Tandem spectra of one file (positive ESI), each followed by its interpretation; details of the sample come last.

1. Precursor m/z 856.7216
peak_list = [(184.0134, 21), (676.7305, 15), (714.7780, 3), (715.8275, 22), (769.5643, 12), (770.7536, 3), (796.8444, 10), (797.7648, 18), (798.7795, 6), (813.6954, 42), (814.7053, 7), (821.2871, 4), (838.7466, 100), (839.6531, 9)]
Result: Best ion formula, uncertain: C50H98NO9+. A better scan would help confirm this. Some main peaks are unassigned, so the spectrum may be mixed. Observed at 64.6 min.

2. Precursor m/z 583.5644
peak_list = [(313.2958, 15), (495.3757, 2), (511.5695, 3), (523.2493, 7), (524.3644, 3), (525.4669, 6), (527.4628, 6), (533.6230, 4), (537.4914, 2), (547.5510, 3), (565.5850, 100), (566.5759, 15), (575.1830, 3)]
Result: Best ion formula, uncertain: C37H75O4+. A better scan would help confirm this. Observed at 65.4 min.

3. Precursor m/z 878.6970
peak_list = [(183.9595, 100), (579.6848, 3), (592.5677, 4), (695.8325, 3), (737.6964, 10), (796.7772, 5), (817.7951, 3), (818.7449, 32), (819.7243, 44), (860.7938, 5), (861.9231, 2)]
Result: Best ion formula, uncertain: C52H97NO7P+. A better scan would help confirm this. Some main peaks are unassigned, so the spectrum may be mixed. Observed at 65.5 min.

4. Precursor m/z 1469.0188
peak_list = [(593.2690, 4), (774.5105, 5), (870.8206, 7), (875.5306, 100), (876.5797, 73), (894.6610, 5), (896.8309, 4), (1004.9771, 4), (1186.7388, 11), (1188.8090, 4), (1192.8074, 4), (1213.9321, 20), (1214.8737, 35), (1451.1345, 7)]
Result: Best ion formula, uncertain: C81H148NO17P2+. Observed at 65.5 min.

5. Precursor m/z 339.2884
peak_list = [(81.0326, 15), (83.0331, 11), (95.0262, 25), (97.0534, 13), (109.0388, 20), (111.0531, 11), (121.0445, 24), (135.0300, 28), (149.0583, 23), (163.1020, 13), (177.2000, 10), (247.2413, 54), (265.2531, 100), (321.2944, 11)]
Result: C21H39O3+; most likely C21H38O3 as [M+H]+. No structure assigned. Observed at 65.3 min.

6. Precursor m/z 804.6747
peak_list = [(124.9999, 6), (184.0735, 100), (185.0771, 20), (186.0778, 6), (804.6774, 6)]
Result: Best ion formula, uncertain: C46H93NO7P+. What was isolated is the M+2 isotope of that ion. Observed at 64.5 min.

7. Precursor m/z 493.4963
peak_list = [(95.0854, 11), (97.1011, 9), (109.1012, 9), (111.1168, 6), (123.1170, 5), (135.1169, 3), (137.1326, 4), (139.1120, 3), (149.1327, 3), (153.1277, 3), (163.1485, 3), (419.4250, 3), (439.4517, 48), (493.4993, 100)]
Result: Best ion formula, uncertain: C33H65O2+. A better scan would help confirm this. Observed at 65.0 min.
Peak assignments: 95.0854 = C7H11+; 97.1011 = C7H13+; 109.1012 = C8H13+; 111.1168 = C8H15+; 123.1170 = C9H15+; 135.1169 = C10H15+; 137.1326 = C10H17+; 139.1120 = C9H15O+; 149.1327 = C11H17+; 153.1277 = C10H17O+; 163.1485 = C12H19+; 419.4250 = C29H55O+; 439.4517 = C29H59O2+; 493.4993 = C33H65O2+ precursor

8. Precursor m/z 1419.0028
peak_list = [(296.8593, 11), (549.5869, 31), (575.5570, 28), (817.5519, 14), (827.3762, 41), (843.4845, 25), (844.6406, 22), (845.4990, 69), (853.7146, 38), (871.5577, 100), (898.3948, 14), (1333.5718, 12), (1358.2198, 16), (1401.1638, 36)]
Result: Best ion formula, uncertain: C77H146NO17P2+. A better scan would help confirm this. Some main peaks are unassigned, so the spectrum may be mixed. Observed at 65.7 min.

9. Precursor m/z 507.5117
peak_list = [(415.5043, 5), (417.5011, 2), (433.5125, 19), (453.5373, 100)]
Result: Best ion formula, uncertain: C34H67O2+. A better scan would help confirm this. Some main peaks are unassigned, so the spectrum may be mixed. Observed at 65.9 min.

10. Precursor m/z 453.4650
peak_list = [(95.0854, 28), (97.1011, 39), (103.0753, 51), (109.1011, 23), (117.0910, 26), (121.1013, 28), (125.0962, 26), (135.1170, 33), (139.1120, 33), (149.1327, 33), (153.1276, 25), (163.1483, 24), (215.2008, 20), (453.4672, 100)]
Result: Tentatively methyl nonacosanoate, CCCCCCCCCCCCCCCCCCCCCCCCCCCCC(=O)OC or a related isomer (C30H60O2, [M+H]+). Class: Fatty Acyls. Observed at 65.9 min.
Structure candidates for C30H60O2 [M+H]+, most likely first: methyl nonacosanoate, CCCCCCCCCCCCCCCCCCCCCCCCCCCCC(=O)OC, p=0.37; ethyl octacosanoate, CCCCCCCCCCCCCCCCCCCCCCCCCCCC(=O)OCC, p=0.06; Octyl docosanoate, CCCCCCCCCCCCCCCCCCCCCC(=O)OCCCCCCCC, p=0.04; other, p=0.53
Peak assignments: 95.0854 = C7H11+; 97.1011 = C7H13+; 103.0753 = C5H11O2+; 109.1011 = C8H13+; 117.0910 = C6H13O2+; 121.1013 = C9H13+; 125.0962 = C8H13O+; 135.1170 = C10H15+; 139.1120 = C9H15O+; 149.1327 = C11H17+; 153.1276 = C10H17O+; 163.1483 = C12H19+; 215.2008 = C13H27O2+; 453.4672 = C30H61O2+ precursor

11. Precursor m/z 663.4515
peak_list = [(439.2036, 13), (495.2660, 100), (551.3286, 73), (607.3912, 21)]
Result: [M+H]+ of C42H63O4P; probably Tris(2,4-di-tert-butylphenyl)phosphate, CC(C)(C)c1ccc(OP(=O)(Oc2ccc(C(C)(C)C)cc2C(C)(C)C)Oc2ccc(C(C)(C)C)cc2C(C)(C)C)c(C(C)(C)C)c1 or a near isomer. Observed at 65.7 min.
Structure candidates for C42H63O4P [M+H]+, most likely first: Tris(2,4-di-tert-butylphenyl)phosphate, CC(C)(C)c1ccc(OP(=O)(Oc2ccc(C(C)(C)C)cc2C(C)(C)C)Oc2ccc(C(C)(C)C)cc2C(C)(C)C)c(C(C)(C)C)c1, p=0.40; tris(3,5-ditert-butylphenyl) phosphate, CC(C)(C)c1cc(OP(=O)(Oc2cc(C(C)(C)C)cc(C(C)(C)C)c2)Oc2cc(C(C)(C)C)cc(C(C)(C)C)c2)cc(C(C)(C)C)c1, p=0.04; other, p=0.56
Peak assignments: 439.2036 = C26H32O4P+; 495.2660 = C30H40O4P+; 551.3286 = C34H48O4P+; 607.3912 = C38H56O4P+

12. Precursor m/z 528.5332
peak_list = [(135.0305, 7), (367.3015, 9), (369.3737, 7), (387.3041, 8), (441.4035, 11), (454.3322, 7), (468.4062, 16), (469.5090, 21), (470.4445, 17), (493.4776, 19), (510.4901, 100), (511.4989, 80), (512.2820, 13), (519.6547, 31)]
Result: Best ion formula, uncertain: C33H70NO3+. A better scan would help confirm this. Observed at 65.0 min.

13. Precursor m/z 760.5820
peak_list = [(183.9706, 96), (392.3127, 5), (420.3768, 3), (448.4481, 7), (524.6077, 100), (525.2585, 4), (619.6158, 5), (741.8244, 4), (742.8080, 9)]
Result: Best ion formula, uncertain: C42H83NO8P+. A better scan would help confirm this. Observed at 65.9 min.

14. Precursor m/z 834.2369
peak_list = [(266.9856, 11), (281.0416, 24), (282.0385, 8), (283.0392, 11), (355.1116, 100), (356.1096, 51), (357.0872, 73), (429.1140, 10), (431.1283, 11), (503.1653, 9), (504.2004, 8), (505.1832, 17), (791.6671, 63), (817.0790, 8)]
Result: Reads as siloxane background ion. A better scan would help confirm this. Observed at 65.2 min.

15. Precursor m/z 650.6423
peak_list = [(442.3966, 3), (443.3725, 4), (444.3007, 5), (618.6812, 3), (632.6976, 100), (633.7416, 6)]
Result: Best ion formula, uncertain: C42H84NO3+. A better scan would help confirm this. Observed at 65.7 min.

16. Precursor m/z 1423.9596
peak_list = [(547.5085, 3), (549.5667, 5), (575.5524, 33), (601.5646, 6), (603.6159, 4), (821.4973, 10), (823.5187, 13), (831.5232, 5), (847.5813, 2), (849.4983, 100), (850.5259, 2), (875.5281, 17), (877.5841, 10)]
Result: Best ion formula, uncertain: C77H142NaO17P2+. A better scan would help confirm this. Some main peaks are unassigned, so the spectrum may be mixed. Observed at 65.8 min.

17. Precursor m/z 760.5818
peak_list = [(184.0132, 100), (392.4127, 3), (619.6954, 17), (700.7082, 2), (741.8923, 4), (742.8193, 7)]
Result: The ion is C42H83NO8P+. A better scan would help confirm this. Observed at 64.8 min.

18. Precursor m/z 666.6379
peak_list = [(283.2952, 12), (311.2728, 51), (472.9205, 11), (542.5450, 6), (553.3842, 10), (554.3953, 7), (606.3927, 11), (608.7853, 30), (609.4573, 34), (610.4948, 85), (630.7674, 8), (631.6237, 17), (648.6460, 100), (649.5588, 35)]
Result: Best ion formula, uncertain: C42H84NO4+. Observed at 64.7 min.

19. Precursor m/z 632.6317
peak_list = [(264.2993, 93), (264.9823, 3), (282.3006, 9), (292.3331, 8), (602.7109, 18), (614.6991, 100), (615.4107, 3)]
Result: The ion is C42H82NO2+. A better scan would help confirm this. Some main peaks are unassigned, so the spectrum may be mixed. Observed at 65.6 min.

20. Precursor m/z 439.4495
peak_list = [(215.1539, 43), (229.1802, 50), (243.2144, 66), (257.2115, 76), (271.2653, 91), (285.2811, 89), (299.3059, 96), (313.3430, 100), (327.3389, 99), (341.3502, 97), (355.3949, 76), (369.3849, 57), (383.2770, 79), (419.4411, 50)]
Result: Best ion formula, uncertain: C29H59O2+. A better scan would help confirm this. Some main peaks are unassigned, so the spectrum may be mixed. Observed at 65.0 min.

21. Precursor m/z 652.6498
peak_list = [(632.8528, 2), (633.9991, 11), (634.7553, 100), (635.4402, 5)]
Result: The ion is C42H84NO3+. What was isolated is the M+2 isotope of that ion. Observed at 64.6 min.

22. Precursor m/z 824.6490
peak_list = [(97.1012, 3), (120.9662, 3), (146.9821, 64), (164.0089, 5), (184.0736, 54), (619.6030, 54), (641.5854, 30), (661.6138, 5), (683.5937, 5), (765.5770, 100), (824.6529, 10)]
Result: Best ion formula, uncertain: C46H92NNaO7P+. Observed at 64.9 min.
Peak assignments: 146.9821 = C2H5NaO4P+; 164.0089 = C2H8NNaO4P+; 765.5770 = C43H83NaO7P+; 824.6529 = C46H92NNaO7P+ precursor

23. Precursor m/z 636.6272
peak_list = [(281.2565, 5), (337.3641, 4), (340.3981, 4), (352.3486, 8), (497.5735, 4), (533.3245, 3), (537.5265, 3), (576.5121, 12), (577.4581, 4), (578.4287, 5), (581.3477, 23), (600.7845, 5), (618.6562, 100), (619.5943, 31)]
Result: Best ion formula, uncertain: C41H82NO3+. A better scan would help confirm this. Observed at 64.9 min.

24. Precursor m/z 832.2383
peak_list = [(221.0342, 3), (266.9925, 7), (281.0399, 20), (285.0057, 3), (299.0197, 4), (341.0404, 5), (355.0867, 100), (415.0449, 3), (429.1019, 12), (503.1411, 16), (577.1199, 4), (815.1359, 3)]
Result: Reads as siloxane background ion. A better scan would help confirm this. Observed at 65.2 min.

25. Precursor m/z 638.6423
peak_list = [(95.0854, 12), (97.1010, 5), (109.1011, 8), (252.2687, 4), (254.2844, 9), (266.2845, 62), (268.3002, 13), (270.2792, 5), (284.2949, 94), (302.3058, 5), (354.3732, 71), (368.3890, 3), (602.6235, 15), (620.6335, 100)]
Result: Likely the lipid Cer 41:0;O2 (C41H83NO3, [M+H]+). Observed at 65.5 min.
Peak assignments: 95.0854 = C7H11+; 97.1010 = C7H13+; 109.1011 = C8H13+; 254.2844 = C17H36N+; 266.2845 = C18H36N+; 268.3002 = C18H38N+; 270.2792 = C17H36NO+; 284.2949 = C18H38NO+; 302.3058 = C18H40NO2+; 354.3732 = C23H48NO+; 602.6235 = C41H80NO+; 620.6335 = C41H82NO2+

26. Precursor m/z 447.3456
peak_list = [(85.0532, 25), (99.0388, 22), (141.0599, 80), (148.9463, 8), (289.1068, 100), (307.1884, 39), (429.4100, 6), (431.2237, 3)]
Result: Best ion formula, uncertain: C28H47O4+. A better scan would help confirm this. Some main peaks are unassigned, so the spectrum may be mixed. Observed at 65.0 min.

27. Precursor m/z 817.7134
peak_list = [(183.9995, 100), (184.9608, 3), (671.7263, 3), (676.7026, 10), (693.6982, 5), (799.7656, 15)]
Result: Best ion formula, uncertain: C47H98N2O6P+. Another ion of the same compound would help confirm this. Observed at 65.5 min.

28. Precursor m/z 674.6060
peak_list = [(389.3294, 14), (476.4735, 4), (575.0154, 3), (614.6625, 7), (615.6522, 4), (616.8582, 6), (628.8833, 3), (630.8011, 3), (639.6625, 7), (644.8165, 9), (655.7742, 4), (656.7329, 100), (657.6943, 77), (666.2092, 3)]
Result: Reads as inorganic or metal-containing ion. Observed at 65.2 min.

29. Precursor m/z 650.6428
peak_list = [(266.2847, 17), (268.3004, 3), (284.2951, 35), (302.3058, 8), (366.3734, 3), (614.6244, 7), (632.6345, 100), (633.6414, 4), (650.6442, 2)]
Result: Tentatively the lipid Cer 42:1;O2 (C42H83NO3, [M+H]+). Observed at 64.4 min.
Peak assignments: 266.2847 = C18H36N+; 284.2951 = C18H38NO+; 302.3058 = C18H40NO2+; 614.6244 = C42H80NO+; 632.6345 = C42H82NO2+; 650.6442 = C42H84NO3+ precursor

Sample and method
Organism or sample type: Homo sapiens
Mass spectrometer: LTQ Orbitrap Velos
Material: Calu-3 2B4 cells
Method: lipidomics, positive mode
Time: 24 hours
Treatment: MERS-CoV expressing RFP infection
Study: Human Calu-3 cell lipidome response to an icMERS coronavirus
